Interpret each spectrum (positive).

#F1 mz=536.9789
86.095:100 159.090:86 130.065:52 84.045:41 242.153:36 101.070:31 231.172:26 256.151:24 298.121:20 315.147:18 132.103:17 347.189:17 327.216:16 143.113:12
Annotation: By mass alone: 130.065 C9H8N+, 101.070 C4H9N2O+, 86.095 C5H12N+. Eluted at 185 s.

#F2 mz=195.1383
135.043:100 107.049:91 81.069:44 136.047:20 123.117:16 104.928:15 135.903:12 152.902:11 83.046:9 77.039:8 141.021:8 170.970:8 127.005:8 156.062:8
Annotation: Ion C12H19O2+, likely [M+H]+ of C12H18O2; structure open. Eluted at 245 s.

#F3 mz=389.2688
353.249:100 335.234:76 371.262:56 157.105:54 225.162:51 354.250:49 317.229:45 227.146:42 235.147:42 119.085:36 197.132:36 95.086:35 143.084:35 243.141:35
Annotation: The ion is C24H37O4+. Eluted at 266 s.

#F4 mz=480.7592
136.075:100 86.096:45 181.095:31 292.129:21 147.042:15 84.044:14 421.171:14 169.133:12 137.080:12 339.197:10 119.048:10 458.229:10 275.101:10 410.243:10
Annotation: By mass alone: 169.133 C9H17N2O+, 86.096 C5H12N+, 84.044 C4H6NO+. Eluted at 202 s.

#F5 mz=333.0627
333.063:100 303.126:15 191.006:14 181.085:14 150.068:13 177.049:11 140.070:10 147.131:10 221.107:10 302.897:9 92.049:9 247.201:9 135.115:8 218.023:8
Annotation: The ion is C12H14N4NaO4S+. This ion alone may not settle the call. Eluted at 203 s.

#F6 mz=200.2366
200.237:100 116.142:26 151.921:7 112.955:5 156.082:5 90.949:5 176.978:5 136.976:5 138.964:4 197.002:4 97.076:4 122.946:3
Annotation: Tentative composition C13H30N+. Eluted at 230 s.

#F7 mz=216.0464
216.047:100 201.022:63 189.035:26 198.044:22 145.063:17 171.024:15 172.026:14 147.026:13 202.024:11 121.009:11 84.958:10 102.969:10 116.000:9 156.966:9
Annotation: The ion is C12H10NOS+. A better scan would help confirm this. Eluted at 260 s.

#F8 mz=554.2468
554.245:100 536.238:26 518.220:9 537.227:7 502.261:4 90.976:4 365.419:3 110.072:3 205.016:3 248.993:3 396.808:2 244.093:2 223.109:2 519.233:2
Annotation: Formula candidates: C27H35F3N3O6+ (62% of fragment height). Eluted at 239 s.

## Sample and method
Species: Cutibacterium acnes
Instrument: maXis
Preparation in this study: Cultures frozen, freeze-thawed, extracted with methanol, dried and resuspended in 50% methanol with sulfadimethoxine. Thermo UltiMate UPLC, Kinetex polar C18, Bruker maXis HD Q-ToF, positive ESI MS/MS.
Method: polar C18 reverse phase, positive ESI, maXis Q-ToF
Medium: fecal culture medium with bile salts
Material: bacterial culture
Strain: Propionibacterium acnes HL053PA1
Extract: methanol
Time: 72 h anaerobic incubation
Project: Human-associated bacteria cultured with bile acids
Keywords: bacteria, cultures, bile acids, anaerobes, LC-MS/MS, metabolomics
